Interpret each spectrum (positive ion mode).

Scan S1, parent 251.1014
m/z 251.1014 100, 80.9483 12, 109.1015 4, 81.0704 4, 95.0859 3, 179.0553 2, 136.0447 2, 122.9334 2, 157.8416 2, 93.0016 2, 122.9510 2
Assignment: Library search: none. No formula scored well. Small ions: 109.1015 C8H13+, 95.0859 C7H11+, 81.0704 C6H9+. RT 292 s.

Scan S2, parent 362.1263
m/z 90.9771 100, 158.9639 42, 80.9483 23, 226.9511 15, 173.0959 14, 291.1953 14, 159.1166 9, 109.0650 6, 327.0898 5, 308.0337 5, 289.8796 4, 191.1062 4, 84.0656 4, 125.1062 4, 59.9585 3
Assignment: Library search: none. No formula scored well. Small ions: 173.0959 C12H13O+, 159.1166 C12H15+, 109.0650 C7H9O+. RT 185 s.

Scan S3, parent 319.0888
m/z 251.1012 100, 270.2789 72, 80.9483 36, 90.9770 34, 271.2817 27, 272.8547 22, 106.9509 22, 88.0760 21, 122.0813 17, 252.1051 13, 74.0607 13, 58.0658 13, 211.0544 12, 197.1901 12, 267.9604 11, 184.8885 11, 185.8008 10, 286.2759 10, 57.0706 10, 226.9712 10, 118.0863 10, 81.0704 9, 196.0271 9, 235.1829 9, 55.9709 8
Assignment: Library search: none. No formula scored well. Small ions: 122.0813 C4H12NO3+, 118.0863 C5H12NO2+, 88.0760 C4H10NO+. RT 293 s.

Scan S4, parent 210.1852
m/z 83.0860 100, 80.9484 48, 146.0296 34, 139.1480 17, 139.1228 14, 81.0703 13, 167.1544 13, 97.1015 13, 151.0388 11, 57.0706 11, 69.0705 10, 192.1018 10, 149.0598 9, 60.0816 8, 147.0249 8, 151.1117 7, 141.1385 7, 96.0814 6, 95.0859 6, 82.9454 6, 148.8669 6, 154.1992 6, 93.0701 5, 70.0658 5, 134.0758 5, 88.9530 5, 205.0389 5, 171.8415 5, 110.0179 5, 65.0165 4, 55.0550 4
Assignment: Ion formula probably C13H24NO+. RT 207 s.
Assigned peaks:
55.0550: C4H7+
57.0706: C4H9+
60.0816: C3H10N+
69.0705: C5H9+
70.0658: C4H8N+
81.0703: C6H9+
83.0860: C6H11+
93.0701: C7H9+
95.0859: C7H11+
96.0814: C6H10N+
97.1015: C7H13+
139.1480: C10H19+ (C3H5NO lost)
151.1117: C10H15O+ (C3H9N lost)

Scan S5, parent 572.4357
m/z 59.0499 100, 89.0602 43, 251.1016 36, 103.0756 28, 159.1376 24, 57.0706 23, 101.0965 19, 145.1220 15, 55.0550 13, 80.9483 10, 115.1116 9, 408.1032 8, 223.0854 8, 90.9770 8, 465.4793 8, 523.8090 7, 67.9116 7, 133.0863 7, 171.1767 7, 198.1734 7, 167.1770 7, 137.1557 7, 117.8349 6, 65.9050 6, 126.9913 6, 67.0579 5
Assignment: Likely formula C28H58O10 ([M+NH4]+, ion C28H62NO10+). Likely class: Organooxygen compounds. RT 291 s.
Assigned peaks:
55.0550: C4H7+
57.0706: C4H9+
59.0499: C3H7O+
89.0602: C4H9O2+
101.0965: C6H13O+
103.0756: C5H11O2+
115.1116: C7H15O+
133.0863: C6H13O3+
145.1220: C8H17O2+
159.1376: C9H19O2+

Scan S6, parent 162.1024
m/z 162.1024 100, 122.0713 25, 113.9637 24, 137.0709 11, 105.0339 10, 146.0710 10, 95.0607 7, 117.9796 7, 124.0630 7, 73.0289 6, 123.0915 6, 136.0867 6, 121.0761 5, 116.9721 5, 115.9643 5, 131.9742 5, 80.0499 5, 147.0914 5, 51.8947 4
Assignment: Ion formula probably C9H12N3+. RT 498 s.

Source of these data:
Species: Homo sapiens
Acquired on: Q Exactive
Material: blood plasma
Dataset: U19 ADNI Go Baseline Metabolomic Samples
Tags: plasma
